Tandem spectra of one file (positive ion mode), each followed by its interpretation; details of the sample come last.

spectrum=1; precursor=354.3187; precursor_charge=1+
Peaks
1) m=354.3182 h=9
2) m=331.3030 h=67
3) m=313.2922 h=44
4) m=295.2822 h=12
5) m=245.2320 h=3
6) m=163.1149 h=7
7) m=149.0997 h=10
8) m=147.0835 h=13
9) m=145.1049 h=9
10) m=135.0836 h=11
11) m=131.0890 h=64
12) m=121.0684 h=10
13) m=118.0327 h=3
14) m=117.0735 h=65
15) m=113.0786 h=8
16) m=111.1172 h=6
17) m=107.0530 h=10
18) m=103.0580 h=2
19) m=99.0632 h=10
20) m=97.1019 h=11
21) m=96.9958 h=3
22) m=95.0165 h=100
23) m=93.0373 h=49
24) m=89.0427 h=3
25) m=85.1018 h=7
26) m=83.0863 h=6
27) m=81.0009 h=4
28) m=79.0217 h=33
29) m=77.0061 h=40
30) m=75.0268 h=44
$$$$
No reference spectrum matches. No formula scored well. Low-mass fragments fit 111.1172 C8H15+, 97.1019 C7H13+, 85.1018 C6H13+. RT = 9.9 min

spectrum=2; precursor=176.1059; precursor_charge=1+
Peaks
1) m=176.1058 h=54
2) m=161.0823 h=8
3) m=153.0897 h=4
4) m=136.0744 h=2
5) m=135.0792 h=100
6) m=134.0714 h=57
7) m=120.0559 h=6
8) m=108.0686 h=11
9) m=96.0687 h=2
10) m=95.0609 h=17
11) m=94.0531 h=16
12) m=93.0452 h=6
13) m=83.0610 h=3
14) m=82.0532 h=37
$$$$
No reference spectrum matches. No formula scored well. RT = 9.9 min

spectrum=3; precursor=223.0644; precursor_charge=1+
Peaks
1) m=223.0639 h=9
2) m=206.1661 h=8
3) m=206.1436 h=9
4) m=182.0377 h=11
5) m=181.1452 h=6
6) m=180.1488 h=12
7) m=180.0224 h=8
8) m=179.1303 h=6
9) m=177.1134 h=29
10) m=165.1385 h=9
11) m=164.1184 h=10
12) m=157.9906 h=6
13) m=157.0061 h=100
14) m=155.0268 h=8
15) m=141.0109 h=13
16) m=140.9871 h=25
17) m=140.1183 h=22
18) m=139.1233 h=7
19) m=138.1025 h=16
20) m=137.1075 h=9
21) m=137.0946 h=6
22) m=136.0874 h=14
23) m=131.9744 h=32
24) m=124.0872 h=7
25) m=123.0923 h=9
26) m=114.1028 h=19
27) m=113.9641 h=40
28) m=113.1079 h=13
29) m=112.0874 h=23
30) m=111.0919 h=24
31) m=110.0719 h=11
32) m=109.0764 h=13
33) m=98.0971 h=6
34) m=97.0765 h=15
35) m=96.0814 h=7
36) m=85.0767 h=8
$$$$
Probably not a sample metabolite as such: iron adduct ion, FeC8H18NONa+. (p = 0.90). RT = 9.9 min

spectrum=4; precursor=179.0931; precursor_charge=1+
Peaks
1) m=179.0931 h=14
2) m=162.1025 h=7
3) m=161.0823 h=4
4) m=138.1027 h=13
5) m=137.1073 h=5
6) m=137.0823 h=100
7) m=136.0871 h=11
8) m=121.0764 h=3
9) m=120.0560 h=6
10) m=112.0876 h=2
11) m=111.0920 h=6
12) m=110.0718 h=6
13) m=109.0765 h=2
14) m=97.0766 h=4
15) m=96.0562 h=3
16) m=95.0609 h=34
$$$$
C8H11N4O+; most likely C8H10N4O as [M+H]+. No structure assigned. (p = 0.79). RT = 9.9 min.
Candidates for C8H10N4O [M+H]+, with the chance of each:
CC(=O)Nc1c(C#N)c(C)nn1C (in silico): 0.11
not listed: 0.89

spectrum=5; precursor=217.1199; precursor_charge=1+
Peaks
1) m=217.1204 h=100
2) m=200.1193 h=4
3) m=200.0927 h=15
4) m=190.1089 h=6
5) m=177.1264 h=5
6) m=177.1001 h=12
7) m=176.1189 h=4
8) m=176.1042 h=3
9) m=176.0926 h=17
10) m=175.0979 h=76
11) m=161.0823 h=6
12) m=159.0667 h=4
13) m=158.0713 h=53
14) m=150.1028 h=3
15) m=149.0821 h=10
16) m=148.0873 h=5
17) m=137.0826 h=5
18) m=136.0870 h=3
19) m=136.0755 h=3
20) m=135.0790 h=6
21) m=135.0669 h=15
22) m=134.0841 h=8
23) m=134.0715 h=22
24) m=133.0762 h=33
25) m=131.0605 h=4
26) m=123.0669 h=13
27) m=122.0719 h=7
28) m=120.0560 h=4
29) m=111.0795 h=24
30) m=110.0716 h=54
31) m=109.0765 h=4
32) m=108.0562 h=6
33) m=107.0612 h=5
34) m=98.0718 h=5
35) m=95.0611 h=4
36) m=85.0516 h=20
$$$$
Ion formula probably C10H13N6+. (p = 0.81). RT = 9.9 min

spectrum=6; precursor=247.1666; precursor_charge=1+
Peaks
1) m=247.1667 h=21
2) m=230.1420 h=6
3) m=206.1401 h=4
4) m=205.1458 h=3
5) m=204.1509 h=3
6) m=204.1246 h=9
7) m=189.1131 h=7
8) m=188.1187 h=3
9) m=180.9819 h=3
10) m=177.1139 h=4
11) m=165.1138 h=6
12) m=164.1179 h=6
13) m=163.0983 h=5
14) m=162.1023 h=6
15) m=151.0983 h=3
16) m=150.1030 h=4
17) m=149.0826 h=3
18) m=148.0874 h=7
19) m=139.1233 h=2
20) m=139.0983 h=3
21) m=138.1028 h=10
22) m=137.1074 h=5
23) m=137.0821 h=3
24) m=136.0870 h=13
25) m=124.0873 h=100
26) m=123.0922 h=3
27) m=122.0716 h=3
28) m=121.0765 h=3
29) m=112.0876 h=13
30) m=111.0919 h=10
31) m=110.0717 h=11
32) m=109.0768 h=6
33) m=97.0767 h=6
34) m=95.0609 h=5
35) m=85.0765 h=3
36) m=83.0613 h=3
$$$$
Ion formula probably C12H19N6+. This scan alone may not settle the call. (p = 0.82). RT = 10.0 min

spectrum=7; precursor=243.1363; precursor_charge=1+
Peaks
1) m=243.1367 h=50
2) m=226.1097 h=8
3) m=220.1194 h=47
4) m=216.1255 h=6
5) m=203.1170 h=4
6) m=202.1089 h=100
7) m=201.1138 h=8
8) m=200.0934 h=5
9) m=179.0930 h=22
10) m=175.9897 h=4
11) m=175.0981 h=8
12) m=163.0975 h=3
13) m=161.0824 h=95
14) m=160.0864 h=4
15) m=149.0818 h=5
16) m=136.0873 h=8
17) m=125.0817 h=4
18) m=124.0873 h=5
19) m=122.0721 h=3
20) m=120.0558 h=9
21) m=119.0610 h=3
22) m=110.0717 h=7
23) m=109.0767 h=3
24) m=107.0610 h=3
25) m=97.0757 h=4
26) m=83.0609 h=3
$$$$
Ion formula probably C12H15N6+. This ion alone may not settle the call. (p = 0.85). RT = 10.0 min

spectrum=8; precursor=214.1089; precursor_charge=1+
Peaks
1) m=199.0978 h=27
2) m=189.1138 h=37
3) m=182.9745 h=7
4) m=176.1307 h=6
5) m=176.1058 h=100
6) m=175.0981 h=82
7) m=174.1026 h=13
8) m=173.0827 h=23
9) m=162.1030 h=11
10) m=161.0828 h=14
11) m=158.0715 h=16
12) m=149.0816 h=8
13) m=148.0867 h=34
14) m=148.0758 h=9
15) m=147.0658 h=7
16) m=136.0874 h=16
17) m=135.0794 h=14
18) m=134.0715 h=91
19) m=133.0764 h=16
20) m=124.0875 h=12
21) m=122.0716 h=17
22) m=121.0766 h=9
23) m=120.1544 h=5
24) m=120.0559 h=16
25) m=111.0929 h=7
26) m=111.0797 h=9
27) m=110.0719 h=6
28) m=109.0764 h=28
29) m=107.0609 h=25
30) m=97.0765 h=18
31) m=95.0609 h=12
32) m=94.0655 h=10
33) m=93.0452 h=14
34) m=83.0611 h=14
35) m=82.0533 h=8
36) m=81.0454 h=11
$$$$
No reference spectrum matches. Candidate ion formulas, none certain: C11H12N5+ 0.87. If right, neutral C11H11N5, [M+H]+. Low-mass fragments fit 133.0764 C8H9N2+, 109.0764 C6H9N2+, 107.0609 C6H7N2+. RT = 10.0 min

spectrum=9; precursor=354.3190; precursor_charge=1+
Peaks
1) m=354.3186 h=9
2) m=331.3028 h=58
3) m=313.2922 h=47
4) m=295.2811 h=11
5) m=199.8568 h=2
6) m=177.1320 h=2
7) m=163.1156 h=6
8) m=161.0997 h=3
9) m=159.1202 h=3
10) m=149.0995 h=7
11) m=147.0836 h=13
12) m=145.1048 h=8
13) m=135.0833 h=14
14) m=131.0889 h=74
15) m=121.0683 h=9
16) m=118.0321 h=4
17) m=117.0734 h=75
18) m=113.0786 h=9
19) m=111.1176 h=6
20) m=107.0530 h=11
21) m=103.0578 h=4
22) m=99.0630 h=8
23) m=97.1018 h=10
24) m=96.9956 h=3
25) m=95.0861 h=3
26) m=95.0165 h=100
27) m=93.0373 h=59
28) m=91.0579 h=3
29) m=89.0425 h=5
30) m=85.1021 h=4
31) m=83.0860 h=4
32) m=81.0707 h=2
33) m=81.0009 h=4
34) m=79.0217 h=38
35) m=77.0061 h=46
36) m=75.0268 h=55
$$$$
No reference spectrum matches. No formula scored well. Low-mass fragments fit 111.1176 C8H15+, 97.1018 C7H13+. RT = 10.0 min

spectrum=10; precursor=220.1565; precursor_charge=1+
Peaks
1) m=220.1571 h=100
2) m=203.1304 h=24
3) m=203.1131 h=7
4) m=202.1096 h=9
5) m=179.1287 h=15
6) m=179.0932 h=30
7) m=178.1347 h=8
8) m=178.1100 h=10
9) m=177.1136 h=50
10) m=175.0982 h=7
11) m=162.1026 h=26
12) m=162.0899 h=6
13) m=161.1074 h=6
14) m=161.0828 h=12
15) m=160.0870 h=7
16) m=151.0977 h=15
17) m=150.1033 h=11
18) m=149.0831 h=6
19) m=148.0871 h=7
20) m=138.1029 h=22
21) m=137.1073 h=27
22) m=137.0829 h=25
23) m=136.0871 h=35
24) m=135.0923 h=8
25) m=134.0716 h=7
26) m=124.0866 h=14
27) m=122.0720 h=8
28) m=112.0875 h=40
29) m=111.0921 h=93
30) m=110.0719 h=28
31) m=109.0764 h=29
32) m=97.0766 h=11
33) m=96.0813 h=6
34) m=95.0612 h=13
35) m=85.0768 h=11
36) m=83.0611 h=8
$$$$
Ion formula probably C11H18N5+. This ion alone may not settle the call. (p = 0.83). RT = 10.0 min

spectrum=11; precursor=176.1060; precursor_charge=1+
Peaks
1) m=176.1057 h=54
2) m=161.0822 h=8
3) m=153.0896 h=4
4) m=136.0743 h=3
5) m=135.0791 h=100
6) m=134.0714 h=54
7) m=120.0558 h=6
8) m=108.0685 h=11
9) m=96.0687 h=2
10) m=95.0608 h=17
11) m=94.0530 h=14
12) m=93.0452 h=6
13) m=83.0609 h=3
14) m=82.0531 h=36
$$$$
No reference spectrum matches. No formula scored well. RT = 10.0 min

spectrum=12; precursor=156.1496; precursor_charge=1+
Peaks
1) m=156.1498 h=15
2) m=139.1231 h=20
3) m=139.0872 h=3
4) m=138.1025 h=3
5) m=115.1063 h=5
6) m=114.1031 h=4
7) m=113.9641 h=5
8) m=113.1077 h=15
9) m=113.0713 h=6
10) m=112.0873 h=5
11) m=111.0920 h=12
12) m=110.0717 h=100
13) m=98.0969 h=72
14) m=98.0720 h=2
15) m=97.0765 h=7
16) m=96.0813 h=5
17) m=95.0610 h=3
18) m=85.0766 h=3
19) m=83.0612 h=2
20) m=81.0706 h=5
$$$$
C8H18N3+; most likely C8H17N3 as [M+H]+. No structure assigned. (p = 0.82). RT = 10.0 min

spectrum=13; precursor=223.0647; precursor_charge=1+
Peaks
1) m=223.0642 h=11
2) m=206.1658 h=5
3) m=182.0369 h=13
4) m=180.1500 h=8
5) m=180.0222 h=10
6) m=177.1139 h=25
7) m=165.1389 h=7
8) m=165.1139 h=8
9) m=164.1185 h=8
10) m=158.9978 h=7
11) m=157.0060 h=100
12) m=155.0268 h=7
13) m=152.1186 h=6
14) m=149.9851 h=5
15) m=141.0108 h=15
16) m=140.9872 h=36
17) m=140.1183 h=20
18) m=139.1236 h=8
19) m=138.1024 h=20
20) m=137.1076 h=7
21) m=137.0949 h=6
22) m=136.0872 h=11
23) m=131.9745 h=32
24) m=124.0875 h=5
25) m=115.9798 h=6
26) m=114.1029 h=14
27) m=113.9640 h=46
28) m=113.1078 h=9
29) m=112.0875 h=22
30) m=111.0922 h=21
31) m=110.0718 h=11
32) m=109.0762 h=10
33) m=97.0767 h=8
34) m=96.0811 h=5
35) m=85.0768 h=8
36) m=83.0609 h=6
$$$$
Probably not a sample metabolite as such: iron adduct ion, FeC8H18NONa+. (p = 0.90). RT = 10.0 min

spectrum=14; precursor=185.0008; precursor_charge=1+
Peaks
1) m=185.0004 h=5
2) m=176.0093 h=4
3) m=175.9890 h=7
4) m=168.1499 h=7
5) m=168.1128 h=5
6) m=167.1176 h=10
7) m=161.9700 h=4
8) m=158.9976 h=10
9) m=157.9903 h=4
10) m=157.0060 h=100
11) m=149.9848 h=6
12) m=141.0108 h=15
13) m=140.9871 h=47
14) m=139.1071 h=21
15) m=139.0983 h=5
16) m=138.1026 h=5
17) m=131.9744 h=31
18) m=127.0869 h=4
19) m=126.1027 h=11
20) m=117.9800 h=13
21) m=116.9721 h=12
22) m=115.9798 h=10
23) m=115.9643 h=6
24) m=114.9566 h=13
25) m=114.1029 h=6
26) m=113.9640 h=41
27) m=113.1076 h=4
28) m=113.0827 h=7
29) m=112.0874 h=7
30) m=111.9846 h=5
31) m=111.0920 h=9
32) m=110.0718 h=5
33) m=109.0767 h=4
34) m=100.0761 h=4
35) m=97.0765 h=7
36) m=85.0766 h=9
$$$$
Reads as inorganic or metal-containing ion. (p = 0.80). RT = 10.0 min

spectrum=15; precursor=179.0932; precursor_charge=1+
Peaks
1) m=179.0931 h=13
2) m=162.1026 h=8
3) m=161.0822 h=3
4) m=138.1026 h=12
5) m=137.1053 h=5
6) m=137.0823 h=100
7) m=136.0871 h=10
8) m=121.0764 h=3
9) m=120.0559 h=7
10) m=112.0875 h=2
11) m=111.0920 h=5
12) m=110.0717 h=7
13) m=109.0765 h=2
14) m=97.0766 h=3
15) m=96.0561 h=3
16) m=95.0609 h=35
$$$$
C8H11N4O+; most likely C8H10N4O as [M+H]+. No structure assigned. (p = 0.79). RT = 10.0 min.
Candidates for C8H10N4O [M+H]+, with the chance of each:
CC(=O)Nc1c(C#N)c(C)nn1C (in silico): 0.11
not listed: 0.89

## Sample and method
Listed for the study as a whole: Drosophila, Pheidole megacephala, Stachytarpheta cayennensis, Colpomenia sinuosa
Mass spectrometer: Q Exactive
Method: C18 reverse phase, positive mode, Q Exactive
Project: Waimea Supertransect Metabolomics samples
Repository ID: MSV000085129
